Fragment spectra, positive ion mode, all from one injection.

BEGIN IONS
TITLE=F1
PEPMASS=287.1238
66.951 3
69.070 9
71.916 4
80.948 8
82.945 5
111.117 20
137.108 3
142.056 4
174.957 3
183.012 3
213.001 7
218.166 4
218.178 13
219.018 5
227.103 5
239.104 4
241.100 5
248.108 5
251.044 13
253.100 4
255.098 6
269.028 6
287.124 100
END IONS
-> Precursor loses CH4O to 255.098, C2H4O2 to 227.103. Fragments with one fitting formula: 137.108 C8H13N2+, 111.117 C8H15+, 69.070 C5H9+. tR 2.5 min.

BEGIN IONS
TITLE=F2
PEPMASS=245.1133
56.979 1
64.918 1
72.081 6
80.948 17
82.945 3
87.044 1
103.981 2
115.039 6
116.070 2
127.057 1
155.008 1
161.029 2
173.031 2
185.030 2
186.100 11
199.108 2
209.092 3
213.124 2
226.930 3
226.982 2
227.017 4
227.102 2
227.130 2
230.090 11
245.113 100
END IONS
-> The ion is C10H17N2O5+. Likely class: Carboxylic acids and derivatives. (p = 0.99). tR 2.4 min.
Peak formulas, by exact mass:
  245.113: C10H17N2O5+ (precursor)
  230.090: C9H14N2O5+•
  227.102: C10H15N2O4+ loss of H2O
  209.092: C10H13N2O3+ loss of 2 H2O
  199.108: C9H15N2O3+ loss of CH2O2
  116.070: C5H10NO2+
  115.039: C5H7O3+
  87.044: C4H7O2+
  72.081: C4H10N+

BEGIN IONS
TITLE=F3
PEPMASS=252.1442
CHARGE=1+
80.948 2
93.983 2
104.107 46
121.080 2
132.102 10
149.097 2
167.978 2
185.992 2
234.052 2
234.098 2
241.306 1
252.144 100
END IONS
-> Fragments with one fitting formula: 132.102 C6H14NO2+, 104.107 C5H14NO+. Formula candidates: C10H22NO6+ (score 0.51, explains 45%). tR 2.5 min.

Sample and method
Listed for the study as a whole: Synechococcus, environmental samples
Acquired on: Q Exactive HF
Study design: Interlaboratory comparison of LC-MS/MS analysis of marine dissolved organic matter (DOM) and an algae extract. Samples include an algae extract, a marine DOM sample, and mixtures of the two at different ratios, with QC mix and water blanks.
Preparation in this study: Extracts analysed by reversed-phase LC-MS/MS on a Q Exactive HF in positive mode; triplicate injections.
Method: positive mode LC-MS/MS, Q Exactive HF
Study: DOM Interlab-LCMS 2021 - Lab24
